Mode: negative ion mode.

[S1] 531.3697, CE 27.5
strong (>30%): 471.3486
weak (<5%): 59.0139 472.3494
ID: Best ion formula, uncertain: C32H51O6-. Confidence 0.76.
Fragment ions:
- 59.0139 C2H3O2-
- 471.3486 C30H47O4- (C2H4O2 lost)

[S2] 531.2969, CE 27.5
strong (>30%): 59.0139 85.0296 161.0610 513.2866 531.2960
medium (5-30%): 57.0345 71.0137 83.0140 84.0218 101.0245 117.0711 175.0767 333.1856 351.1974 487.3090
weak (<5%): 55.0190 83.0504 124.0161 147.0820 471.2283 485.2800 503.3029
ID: C30H43O8-; most likely C30H44O8 as [M-H]-. No structure assigned. Confidence 0.71.
Fragment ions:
- 57.0345 C3H5O-
- 59.0139 C2H3O2-
- 71.0137 C3H3O2-
- 83.0140 C4H3O2-
- 85.0296 C4H5O2-
- 101.0245 C4H5O3-
- 117.0711 C9H9-
- 161.0610 C10H9O2-
- 175.0767 C11H11O2-
- 351.1974 C23H27O3-
- 513.2866 C30H41O7- (H2O lost)
- 531.2960 precursor

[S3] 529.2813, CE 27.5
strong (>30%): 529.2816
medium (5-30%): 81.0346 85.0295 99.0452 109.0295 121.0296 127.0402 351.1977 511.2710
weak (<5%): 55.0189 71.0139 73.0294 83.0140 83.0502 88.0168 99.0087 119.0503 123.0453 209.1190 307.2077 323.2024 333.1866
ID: Best ion formula, uncertain: C30H41O8-. Confidence 0.83.
Fragment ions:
- 55.0189 C3H3O-
- 71.0139 C3H3O2-
- 73.0294 C3H5O2-
- 81.0346 C5H5O-
- 83.0140 C4H3O2-
- 83.0502 C5H7O-
- 85.0295 C4H5O2-
- 99.0087 C4H3O3-
- 99.0452 C5H7O2-
- 109.0295 C6H5O2-
- 119.0503 C8H7O-
- 121.0296 C7H5O2-
- 123.0453 C7H7O2-
- 127.0402 C6H7O3-
- 209.1190 C12H17O3-
- 307.2077 C22H27O-
- 323.2024 C22H27O2-
- 333.1866 C23H25O2-
- 351.1977 C23H27O3-
- 511.2710 C30H39O7- (H2O lost)
- 529.2816 precursor

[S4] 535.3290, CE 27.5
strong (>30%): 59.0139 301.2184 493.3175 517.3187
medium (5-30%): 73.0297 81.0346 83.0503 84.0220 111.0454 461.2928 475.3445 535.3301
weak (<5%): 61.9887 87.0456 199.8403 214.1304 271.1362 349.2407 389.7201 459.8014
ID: Losses from the precursor: H2O to 517.3187. Formula candidates: C31H43N4O4- (90% of fragment height). The first would be C31H44N4O4 as [M-H]-. If C31H43N4O4-: peaks explained: 517.3187 C31H41N4O3-, 493.3175 C29H41N4O3-, 461.2928 C28H37N4O2-, 349.2407 C22H29N4-, 301.2184 C20H29O2-, 111.0454 C6H7O2-, 83.0503 C5H7O-, 81.0346 C5H5O-, 73.0297 C3H5O2-, 59.0139 C2H3O2-.

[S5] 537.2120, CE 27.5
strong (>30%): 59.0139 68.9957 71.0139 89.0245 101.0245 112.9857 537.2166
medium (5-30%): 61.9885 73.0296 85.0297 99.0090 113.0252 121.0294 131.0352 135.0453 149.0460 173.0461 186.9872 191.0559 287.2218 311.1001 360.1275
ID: By mass alone: 173.0461 C7H9O5-, 149.0460 C5H9O5-, 131.0352 C5H7O4-, 101.0245 C4H5O3-, 99.0090 C4H3O3-, 89.0245 C3H5O3-, 85.0297 C4H5O2-, 73.0296 C3H5O2-, 71.0139 C3H3O2-, 59.0139 C2H3O2-.

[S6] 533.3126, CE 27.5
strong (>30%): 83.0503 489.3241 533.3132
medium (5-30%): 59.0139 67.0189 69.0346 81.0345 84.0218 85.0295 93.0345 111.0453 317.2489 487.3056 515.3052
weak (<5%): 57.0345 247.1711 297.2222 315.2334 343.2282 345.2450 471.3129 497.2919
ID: Losses from the precursor: CO2 to 489.3241. Formula candidates: C30H45O8- (92% of fragment height); C31H41N4O4- (89% of fragment height). If C30H45O8-: assigned ions: 497.2919 C30H41O6-, 489.3241 C29H45O6-, 487.3056 C29H43O6-, 471.3129 C29H43O5-, 343.2282 C22H31O3-, 317.2489 C21H33O2-, 315.2334 C21H31O2-, 297.2222 C21H29O-, 247.1711 C16H23O2-, 111.0453 C6H7O2-, 93.0345 C6H5O-, 85.0295 C4H5O2-, 83.0503 C5H7O-, 81.0345 C5H5O-, 69.0346 C4H5O-, 67.0189 C4H3O-, 59.0139 C2H3O2-, 57.0345 C3H5O-.

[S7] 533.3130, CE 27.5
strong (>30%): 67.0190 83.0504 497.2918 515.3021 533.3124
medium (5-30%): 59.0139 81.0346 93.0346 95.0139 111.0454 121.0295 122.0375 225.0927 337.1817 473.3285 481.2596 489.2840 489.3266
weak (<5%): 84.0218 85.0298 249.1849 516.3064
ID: Best ion formula, uncertain: C30H45O8-. Confidence 0.82.
Fragment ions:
- 59.0139 C2H3O2-
- 67.0190 C4H3O-
- 81.0346 C5H5O-
- 83.0504 C5H7O-
- 85.0298 C4H5O2-
- 93.0346 C6H5O-
- 95.0139 C5H3O2-
- 111.0454 C6H7O2-
- 121.0295 C7H5O2-
- 122.0375 C7H6O2-•
- 225.0927 C15H13O2-
- 481.2596 C29H37O6- (CH8O2 lost)
- 497.2918 C30H41O6- (2 H2O lost)
- 515.3021 C30H43O7- (H2O lost)
- 533.3124 precursor

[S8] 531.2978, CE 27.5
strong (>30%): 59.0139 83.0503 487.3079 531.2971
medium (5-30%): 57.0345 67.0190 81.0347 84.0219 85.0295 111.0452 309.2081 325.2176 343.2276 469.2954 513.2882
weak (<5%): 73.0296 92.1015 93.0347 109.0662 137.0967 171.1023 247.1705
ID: Losses from the precursor: CO2 to 487.3079. Formula candidates: C30H43O8- (92% of fragment height); C31H39N4O4- (96% of fragment height). The first would be C30H44O8 as [M-H]-. If C30H43O8-: assigned ions: 487.3079 C29H43O6-, 469.2954 C29H41O5-, 343.2276 C22H31O3-, 325.2176 C22H29O2-, 309.2081 C18H29O4-, 111.0452 C6H7O2-, 85.0295 C4H5O2-, 83.0503 C5H7O-, 81.0347 C5H5O-, 67.0190 C4H3O-, 59.0139 C2H3O2-, 57.0345 C3H5O-.

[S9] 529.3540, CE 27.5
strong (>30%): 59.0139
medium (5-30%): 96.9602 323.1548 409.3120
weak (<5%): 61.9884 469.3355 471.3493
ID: C32H49O6-; most likely C32H50O6 as [M-H]-. No structure assigned. Confidence 0.76.
Fragment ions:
- 59.0139 C2H3O2-
- 409.3120 C28H41O2-

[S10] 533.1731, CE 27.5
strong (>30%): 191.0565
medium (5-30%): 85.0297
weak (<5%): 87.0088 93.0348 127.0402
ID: Best ion formula, uncertain: C19H33O17-. Confidence 0.82.
Fragment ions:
- 85.0297 C4H5O2-
- 191.0565 C7H11O6-

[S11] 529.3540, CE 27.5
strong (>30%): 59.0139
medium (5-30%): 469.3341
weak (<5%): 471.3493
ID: C32H49O6-; most likely C32H50O6 as [M-H]-. No structure assigned. Confidence 0.78.
Fragment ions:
- 59.0139 C2H3O2-
- 469.3341 C30H45O4- (C2H4O2 lost)
- 471.3493 C30H47O4- (C2H2O2 lost)

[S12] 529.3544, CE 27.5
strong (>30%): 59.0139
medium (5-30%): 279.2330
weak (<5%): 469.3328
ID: C32H49O6-; most likely C32H50O6 as [M-H]-. No structure assigned. Confidence 0.82.
Fragment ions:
- 59.0139 C2H3O2-
- 279.2330 C18H31O2-
- 469.3328 C30H45O4- (C2H4O2 lost)

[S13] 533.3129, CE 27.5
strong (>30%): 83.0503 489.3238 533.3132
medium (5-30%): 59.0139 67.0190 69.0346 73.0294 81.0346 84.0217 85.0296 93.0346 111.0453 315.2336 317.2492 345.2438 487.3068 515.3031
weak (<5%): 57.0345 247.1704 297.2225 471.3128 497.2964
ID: Losses from the precursor: H2O to 515.3031, CO2 to 489.3238, CH2O2 to 487.3068. Formula candidates: C30H45O8- (97% of fragment height); C31H41N4O4- (97% of fragment height). If C30H45O8-: peaks explained: 515.3031 C30H43O7-, 489.3238 C29H45O6-, 487.3068 C29H43O6-, 471.3128 C29H43O5-, 345.2438 C22H33O3-, 317.2492 C21H33O2-, 315.2336 C21H31O2-, 297.2225 C21H29O-, 247.1704 C16H23O2-, 111.0453 C6H7O2-, 93.0346 C6H5O-, 85.0296 C4H5O2-, 83.0503 C5H7O-, 81.0346 C5H5O-, 73.0294 C3H5O2-, 69.0346 C4H5O-, 67.0190 C4H3O-, 59.0139 C2H3O2-, 57.0345 C3H5O-.

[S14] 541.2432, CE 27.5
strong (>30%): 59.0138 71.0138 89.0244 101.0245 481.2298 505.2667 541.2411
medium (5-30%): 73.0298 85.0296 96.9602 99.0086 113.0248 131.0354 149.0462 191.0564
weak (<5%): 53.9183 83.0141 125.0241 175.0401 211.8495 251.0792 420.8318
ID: Losses from the precursor: HCl to 505.2667. By mass alone: 131.0354 C5H7O4-, 125.0241 C6H5O3-, 113.0248 C5H5O3-, 101.0245 C4H5O3-, 99.0086 C4H3O3-, 89.0244 C3H5O3-, 85.0296 C4H5O2-, 83.0141 C4H3O2-, 73.0298 C3H5O2-, 71.0138 C3H3O2-, 59.0138 C2H3O2-.

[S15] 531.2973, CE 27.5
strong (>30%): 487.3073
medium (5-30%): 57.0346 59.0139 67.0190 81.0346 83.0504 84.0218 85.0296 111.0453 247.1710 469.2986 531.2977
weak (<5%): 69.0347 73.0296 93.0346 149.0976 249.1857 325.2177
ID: Losses from the precursor: CO2 to 487.3073. By mass alone: 111.0453 C6H7O2-, 85.0296 C4H5O2-, 83.0504 C5H7O-, 81.0346 C5H5O-, 67.0190 C4H3O-, 59.0139 C2H3O2-, 57.0346 C3H5O-. Formula candidates: C30H43O8- (96% of fragment height); C31H39N4O4- (100% of fragment height).

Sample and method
Species named by the depositors: Crataegus pinnatifida
Mass spectrometer: Q Exactive
Dataset: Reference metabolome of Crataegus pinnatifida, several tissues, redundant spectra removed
